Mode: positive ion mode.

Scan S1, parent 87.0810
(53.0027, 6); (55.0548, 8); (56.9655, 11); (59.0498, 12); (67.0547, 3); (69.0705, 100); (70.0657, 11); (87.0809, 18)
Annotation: Neutral losses: H2O to 69.0705, C2H4 to 59.0498. Formula: undetermined. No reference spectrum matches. Elutes at 1.4 min.

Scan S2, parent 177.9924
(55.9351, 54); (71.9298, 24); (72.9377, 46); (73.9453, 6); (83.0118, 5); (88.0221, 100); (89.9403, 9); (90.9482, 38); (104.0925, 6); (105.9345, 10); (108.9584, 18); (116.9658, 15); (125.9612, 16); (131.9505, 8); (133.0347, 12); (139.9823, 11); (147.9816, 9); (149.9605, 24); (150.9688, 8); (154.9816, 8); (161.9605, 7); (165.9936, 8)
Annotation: Likely inorganic or metal-containing ion. Elutes at 1.4 min.

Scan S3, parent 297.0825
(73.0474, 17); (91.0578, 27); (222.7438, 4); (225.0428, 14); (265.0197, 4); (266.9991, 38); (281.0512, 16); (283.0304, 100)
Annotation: Likely iron adduct ion: FeC10H25O4S+. Elutes at 1.4 min.

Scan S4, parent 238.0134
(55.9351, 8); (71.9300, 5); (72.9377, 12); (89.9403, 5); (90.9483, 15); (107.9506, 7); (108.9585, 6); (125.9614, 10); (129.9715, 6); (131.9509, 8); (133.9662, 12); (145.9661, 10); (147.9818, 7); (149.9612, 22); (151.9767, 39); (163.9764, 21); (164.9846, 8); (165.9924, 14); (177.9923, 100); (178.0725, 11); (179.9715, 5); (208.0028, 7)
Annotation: Likely inorganic or metal-containing ion. Elutes at 1.4 min.

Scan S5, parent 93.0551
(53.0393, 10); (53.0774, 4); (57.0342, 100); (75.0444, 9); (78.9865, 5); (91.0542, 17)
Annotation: Neutral losses: 2 H2O to 57.0342. Small ions: 75.0444 C3H7O2+. Formula: undetermined. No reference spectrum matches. Elutes at 1.4 min.

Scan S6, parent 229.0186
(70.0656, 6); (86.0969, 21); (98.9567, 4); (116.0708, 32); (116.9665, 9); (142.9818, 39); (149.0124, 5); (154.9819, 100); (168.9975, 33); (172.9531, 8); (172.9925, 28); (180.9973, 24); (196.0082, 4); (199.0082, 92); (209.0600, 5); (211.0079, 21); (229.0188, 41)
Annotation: Neutral losses: H2O to 211.0079, CH2O to 199.0082, C2H4O2 to 168.9975. Formula: undetermined. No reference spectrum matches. Elutes at 1.5 min.

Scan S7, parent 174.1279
(57.0340, 8); (57.0703, 2) = C4H9+; (88.0220, 2); (118.0652, 9) = C8H8N+ (loss of C4H8); (118.9673, 3); (132.0808, 28) = C9H10N+ (loss of C3H6); (145.0888, 6) = C10H11N+•; (146.0814, 4); (146.0950, 3); (158.0969, 3) = C11H12N+ (loss of CH4); (159.1043, 10) = C11H13N+•; (165.8747, 2); (167.0569, 2); (174.1278, 100) = C12H16N+ precursor
Annotation: Likely 2,2,4-Trimethyl-1,2-dihydroquinoline, CC1=CC(C)(C)Nc2ccccc21 (C12H15N, [M+H]+). Elutes at 1.5 min.
Ranked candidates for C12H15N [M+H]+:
  2,2,4-Trimethyl-1,2-dihydroquinoline, CC1=CC(C)(C)Nc2ccccc21 (0.75)
  none of these (0.25)

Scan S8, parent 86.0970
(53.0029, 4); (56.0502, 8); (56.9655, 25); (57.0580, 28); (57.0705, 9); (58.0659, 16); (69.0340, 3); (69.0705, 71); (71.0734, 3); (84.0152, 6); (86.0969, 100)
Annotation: Neutral losses: NH3 to 69.0705, C2H4 to 58.0659. Formula: undetermined. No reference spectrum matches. Elutes at 1.5 min.

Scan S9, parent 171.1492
(55.0550, 9) = C4H7+; (72.0450, 92) = C3H6NO+ (loss of C6H13N); (83.0861, 26) = C6H11+ (loss of C3H8N2O); (84.0449, 4); (89.0714, 100) = C3H9N2O+ (loss of C6H10); (171.1492, 79) = C9H19N2O+ precursor
Annotation: C9H19N2O+; most likely C9H18N2O as [M+H]+. No structure assigned. Elutes at 1.6 min.
Ranked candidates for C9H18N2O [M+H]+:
  3-Cyclohexyl-1,1-dimethylurea, CN(C)C(=O)NC1CCCCC1 (0.28)
  none of these (0.72)

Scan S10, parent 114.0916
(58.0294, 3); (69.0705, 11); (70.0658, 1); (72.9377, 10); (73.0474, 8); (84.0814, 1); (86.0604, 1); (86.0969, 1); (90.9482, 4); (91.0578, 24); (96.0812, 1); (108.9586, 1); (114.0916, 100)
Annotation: C6H12NO+; most likely C6H11NO as [M+H]+. No structure assigned. Elutes at 1.6 min.

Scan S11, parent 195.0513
(70.0657, 4); (122.0353, 21) = C5H4N3O+ (loss of C2H3NO2); (136.9736, 2); (140.0451, 2); (150.9889, 3); (166.9846, 9); (168.0405, 54) = C6H6N3O3+ (loss of HCN); (180.0278, 2); (180.0518, 4); (188.9249, 2); (195.0513, 100) = C7H7N4O3+ precursor
Annotation: C7H7N4O3+; most likely C7H6N4O3 as [M+H]+. No structure assigned. Elutes at 1.6 min.
Ranked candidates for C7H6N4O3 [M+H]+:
  6-amino-5-(2-isocyanoacetyl)-1H-pyrimidine-2,4-dione, [C-]#[N+]CC(=O)c1c(N)[nH]c(=O)[nH]c1=O (0.06)
  COc1cnc2c(O)nc(O)nc2n1 (in silico) (0.03)
  N#Cc1cn(NC(=O)CO)cnc1=O (in silico) (0.03)
  none of these (0.88)

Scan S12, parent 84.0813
(53.0028, 1); (55.0549, 11) = C4H7+ (loss of CH3N); (56.0502, 11) = C3H6N+ (loss of C2H4); (67.0550, 1) = C5H7+ (loss of NH3); (80.1126, 1); (84.0813, 100) = C5H10N+ precursor
Annotation: Ion formula probably C5H10N+. Elutes at 1.6 min.
Ranked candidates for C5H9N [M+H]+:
  2-methyl-1-azabicyclo[1.1.1]pentane, CC1C2CN1C2 (0.10)
  1,2,3,6-Tetrahydropyridine, C1=CCNCC1 (0.07)
  2-Methylbutyronitrile, CCC(C)C#N (0.05)
  none of these (0.78)

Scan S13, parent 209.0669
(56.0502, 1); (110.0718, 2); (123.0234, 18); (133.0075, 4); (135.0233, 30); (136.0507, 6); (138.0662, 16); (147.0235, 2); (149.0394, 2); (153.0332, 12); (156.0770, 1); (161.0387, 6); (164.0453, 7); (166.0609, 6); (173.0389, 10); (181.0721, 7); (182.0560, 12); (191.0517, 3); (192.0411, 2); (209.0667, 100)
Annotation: C8H9N4O3+; most likely C8H8N4O3 as [M+H]+. No structure assigned. Elutes at 1.7 min.

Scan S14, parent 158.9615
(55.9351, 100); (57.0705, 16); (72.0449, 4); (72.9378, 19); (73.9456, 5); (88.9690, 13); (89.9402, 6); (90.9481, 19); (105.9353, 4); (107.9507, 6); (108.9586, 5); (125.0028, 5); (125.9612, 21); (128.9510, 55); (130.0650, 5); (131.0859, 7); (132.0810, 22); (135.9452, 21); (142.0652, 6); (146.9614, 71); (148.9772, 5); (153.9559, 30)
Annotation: Likely inorganic or metal-containing ion. Elutes at 1.7 min.

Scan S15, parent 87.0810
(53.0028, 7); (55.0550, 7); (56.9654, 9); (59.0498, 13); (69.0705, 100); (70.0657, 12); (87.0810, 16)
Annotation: Neutral losses: H2O to 69.0705, C2H4 to 59.0498. Formula: undetermined. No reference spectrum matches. Elutes at 1.7 min.

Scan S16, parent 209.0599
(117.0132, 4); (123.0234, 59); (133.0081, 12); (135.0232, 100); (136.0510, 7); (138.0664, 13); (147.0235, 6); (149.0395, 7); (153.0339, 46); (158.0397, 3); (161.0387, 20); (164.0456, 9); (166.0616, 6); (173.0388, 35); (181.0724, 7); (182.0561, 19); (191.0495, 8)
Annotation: Neutral losses: 2 H2O to 173.0388. Candidate ion formulas, none certain: C14H9O2+ (58% of fragment height). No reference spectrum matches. Elutes at 1.7 min.

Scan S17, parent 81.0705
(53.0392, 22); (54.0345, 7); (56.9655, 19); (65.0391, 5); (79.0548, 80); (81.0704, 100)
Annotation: Neutral losses: C2H4 to 53.0392. Small ions: 79.0548 C6H7+, 65.0391 C5H5+. Formula: undetermined. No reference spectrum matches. Elutes at 1.7 min.

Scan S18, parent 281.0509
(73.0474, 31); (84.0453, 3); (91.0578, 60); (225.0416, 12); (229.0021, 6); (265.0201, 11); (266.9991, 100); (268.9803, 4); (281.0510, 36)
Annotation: Likely siloxane background ion. Elutes at 1.8 min.

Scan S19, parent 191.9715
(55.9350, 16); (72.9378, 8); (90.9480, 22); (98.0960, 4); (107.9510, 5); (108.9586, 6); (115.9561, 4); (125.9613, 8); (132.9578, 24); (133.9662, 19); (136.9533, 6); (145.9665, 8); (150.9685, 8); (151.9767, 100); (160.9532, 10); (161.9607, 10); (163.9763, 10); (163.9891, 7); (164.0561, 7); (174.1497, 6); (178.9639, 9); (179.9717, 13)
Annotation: Likely inorganic or metal-containing ion. Elutes at 1.8 min.

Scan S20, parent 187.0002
(55.9351, 8); (61.0289, 4); (72.9377, 3); (83.0857, 4); (88.0219, 15); (90.9479, 6); (98.9845, 100) = H4O4P+ (loss of C3H4O3); (113.9636, 9); (123.9452, 4); (128.9506, 3); (131.9738, 5); (140.9947, 61) = C2H6O5P+ (loss of CH2O2); (146.9601, 3); (163.9399, 4); (181.9505, 5)
Annotation: Likely 3-phosphoglyceric acid, O=C(O)C(O)COP(=O)(O)O (C3H7O7P, [M+H]+). Class: Organooxygen compounds. Elutes at 1.8 min.
Ranked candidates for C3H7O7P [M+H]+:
  3-phosphoglyceric acid, O=C(O)C(O)COP(=O)(O)O (0.74)
  2-phosphoglyceric acid, O=C(O)C(CO)OP(=O)(O)O (0.07)
  none of these (0.19)

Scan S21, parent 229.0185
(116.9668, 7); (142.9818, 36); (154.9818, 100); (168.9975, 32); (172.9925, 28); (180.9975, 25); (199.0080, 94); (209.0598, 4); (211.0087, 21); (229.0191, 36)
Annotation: Neutral losses: H2O to 211.0087, CH2O to 199.0080, C2H4O2 to 168.9975. Formula: undetermined. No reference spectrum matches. Elutes at 1.9 min.

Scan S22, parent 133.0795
(61.0113, 23) = C2H5S+ (loss of C3H8N2); (69.9164, 5); (85.0654, 7); (87.1000, 6); (88.0221, 100) = C3H6NS+ (loss of C2H7N); (97.0080, 16); (103.0684, 4); (105.0704, 9)
Annotation: [M+H]+ of C5H12N2S; best candidate, uncertain: Tetramethylthiourea, CN(C)C(=S)N(C)C. Class: Thioureas. Elutes at 1.9 min.
Ranked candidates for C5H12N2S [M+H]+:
  Tetramethylthiourea, CN(C)C(=S)N(C)C (0.50)
  none of these (0.50)

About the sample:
Species: Synechococcus elongatus
MS platform: Q Exactive HF
Study design: Native and non-targeted metabolomics of cell extracts from Synechococcus elongatus PCC 7942 and Escherichia coli, wild type versus a deletion of the cutA gene, extracted with 20% or 80% methanol. Media (BG11, LB) are included as controls.
Preparation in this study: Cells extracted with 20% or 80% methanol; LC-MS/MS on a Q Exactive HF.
Sample metadata: strain: PCC 7942; genotype: cutA deletion; extract: 20% methanol
Project: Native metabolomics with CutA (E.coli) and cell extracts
Keywords: Native metabolomics, CutA
MassIVE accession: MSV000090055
